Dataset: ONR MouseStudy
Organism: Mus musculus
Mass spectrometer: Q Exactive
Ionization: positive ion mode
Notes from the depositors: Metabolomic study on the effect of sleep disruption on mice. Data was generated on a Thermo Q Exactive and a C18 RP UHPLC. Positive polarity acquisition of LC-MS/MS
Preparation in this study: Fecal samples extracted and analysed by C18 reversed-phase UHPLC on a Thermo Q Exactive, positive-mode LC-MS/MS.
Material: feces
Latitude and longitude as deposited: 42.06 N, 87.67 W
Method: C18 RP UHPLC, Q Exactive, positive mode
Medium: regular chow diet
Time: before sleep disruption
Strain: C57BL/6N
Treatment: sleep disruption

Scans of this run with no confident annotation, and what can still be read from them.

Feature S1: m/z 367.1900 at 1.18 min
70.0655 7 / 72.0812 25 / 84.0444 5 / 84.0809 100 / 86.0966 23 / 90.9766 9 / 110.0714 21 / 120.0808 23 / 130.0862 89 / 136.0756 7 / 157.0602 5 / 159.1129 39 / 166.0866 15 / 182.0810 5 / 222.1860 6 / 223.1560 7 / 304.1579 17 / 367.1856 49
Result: By mass alone: 120.0808 C8H10N+, 86.0966 C5H12N+, 84.0809 C5H10N+, 84.0444 C4H6NO+, 72.0812 C4H10N+, 70.0655 C4H8N+. Ranked ion formulas (unconfirmed): C15H31N2O6S+ (score 0.11, explains 91%).

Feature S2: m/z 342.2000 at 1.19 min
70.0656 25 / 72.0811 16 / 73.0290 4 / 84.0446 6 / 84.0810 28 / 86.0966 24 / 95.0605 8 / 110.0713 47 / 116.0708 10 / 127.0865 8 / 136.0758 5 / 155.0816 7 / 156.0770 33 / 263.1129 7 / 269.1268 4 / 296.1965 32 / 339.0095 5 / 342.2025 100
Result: Ion formula probably C16H28N3O5+. This scan alone may not settle the call.
Annotated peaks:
342.2025: precursor
296.1965: C15H26N3O3+ loss of CH2O2
156.0770: C6H10N3O2+ loss of C10H18O3
155.0816: C7H11N2O2+ loss of C9H17NO3
136.0758: C8H10NO+
127.0865: C6H11N2O+
116.0708: C5H10NO2+
110.0713: C5H8N3+
95.0605: C5H7N2+
86.0966: C5H12N+
84.0810: C5H10N+
84.0446: C4H6NO+
73.0290: C3H5O2+
72.0811: C4H10N+
70.0656: C4H8N+

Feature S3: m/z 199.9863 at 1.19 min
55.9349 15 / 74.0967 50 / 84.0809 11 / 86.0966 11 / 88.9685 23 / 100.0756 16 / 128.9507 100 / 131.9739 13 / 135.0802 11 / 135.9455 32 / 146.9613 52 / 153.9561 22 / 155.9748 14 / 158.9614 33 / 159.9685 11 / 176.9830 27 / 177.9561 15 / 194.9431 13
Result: Reads as iron adduct ion (FeC5H8N2O3+).

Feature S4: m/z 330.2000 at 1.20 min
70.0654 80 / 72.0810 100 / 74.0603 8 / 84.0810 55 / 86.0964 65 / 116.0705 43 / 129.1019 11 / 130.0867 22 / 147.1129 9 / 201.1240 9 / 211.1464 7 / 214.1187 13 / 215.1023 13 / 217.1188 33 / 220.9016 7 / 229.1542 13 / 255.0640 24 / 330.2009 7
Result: Ion formula probably C15H28N3O5+.
Annotated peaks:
330.2009: precursor
229.1542: C11H21N2O3+ loss of C4H7NO2
217.1188: C9H17N2O4+ loss of C6H11NO
215.1023: C9H15N2O4+ loss of C6H13NO
214.1187: C9H16N3O3+ loss of C6H12O2
201.1240: C9H17N2O3+ loss of C6H11NO2
147.1129: C6H15N2O2+ loss of C9H13NO3
130.0867: C6H12NO2+
129.1019: C6H13N2O+
116.0705: C5H10NO2+
86.0964: C5H12N+
84.0810: C5H10N+
74.0603: C3H8NO+
72.0810: C4H10N+
70.0654: C4H8N+

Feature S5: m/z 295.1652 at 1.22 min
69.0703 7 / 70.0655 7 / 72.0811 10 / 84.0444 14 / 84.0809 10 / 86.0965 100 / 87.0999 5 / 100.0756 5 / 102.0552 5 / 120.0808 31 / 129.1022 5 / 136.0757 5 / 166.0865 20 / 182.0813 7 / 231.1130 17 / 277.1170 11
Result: [M+H]+ of C15H22N2O4; a weak lead is H-Leu-Tyr-OH, CC(C)CC(N)C(=O)NC(Cc1ccc(O)cc1)C(=O)O or something close to it.
Annotated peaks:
231.1130: C13H15N2O2+ loss of C2H8O2
182.0813: C9H12NO3+ loss of C6H11NO
166.0865: C9H12NO2+ loss of C6H11NO2
136.0757: C8H10NO+ loss of C7H13NO3
129.1022: C6H13N2O+ loss of C9H10O3
120.0808: C8H10N+ loss of C7H13NO4
102.0552: C4H8NO2+ loss of C11H15NO2
100.0756: C5H10NO+ loss of C10H13NO3
86.0965: C5H12N+
84.0809: C5H10N+
84.0444: C4H6NO+
72.0811: C4H10N+
70.0655: C4H8N+
69.0703: C5H9+
Candidates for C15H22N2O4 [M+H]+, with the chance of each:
H-Leu-Tyr-OH, CC(C)CC(N)C(=O)NC(Cc1ccc(O)cc1)C(=O)O (54%)
Ile-Tyr, CCC(C)C(N)C(=O)NC(Cc1ccc(O)cc1)C(=O)O (11%)
something else (35%)

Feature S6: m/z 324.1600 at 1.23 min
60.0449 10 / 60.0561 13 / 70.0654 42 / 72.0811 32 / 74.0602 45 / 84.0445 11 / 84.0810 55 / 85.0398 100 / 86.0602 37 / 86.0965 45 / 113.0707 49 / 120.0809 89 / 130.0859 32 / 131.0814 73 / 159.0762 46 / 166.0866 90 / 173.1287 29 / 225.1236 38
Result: By mass alone: 159.0762 C6H11N2O3+, 120.0809 C8H10N+, 113.0707 C5H9N2O+, 86.0965 C5H12N+, 86.0602 C4H8NO+, 85.0398 C3H5N2O+, 84.0810 C5H10N+, 84.0445 C4H6NO+, 74.0602 C3H8NO+, 72.0811 C4H10N+, 70.0654 C4H8N+, 60.0449 C2H6NO+.

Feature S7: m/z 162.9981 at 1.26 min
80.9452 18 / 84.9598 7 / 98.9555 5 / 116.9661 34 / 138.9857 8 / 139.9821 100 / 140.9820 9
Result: Likely inorganic or metal-containing ion.

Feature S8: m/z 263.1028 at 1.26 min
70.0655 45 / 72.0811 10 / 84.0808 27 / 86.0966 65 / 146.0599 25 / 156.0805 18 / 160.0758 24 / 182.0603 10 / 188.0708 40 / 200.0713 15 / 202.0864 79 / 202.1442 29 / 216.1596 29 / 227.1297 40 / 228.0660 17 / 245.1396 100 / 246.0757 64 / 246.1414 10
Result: Likely formula C13H14N2O4 ([M+H]+, ion C13H15N2O4+).
Annotated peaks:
246.0757: C13H12NO4+ loss of NH3
228.0660: C13H10NO3+ loss of H2O + NH3
202.0864: C12H12NO2+ loss of CH3NO2
200.0713: C12H10NO2+ loss of CH5NO2
188.0708: C11H10NO2+ loss of C2H5NO2
182.0603: C12H8NO+ loss of CH7NO3
160.0758: C10H10NO+ loss of C3H5NO3
156.0805: C11H10N+ loss of C2H5NO4
146.0599: C9H8NO+ loss of C4H7NO3
84.0808: C5H10N+ loss of C8H5NO4
72.0811: C4H10N+ loss of C9H5NO4
70.0655: C4H8N+ loss of C9H7NO4
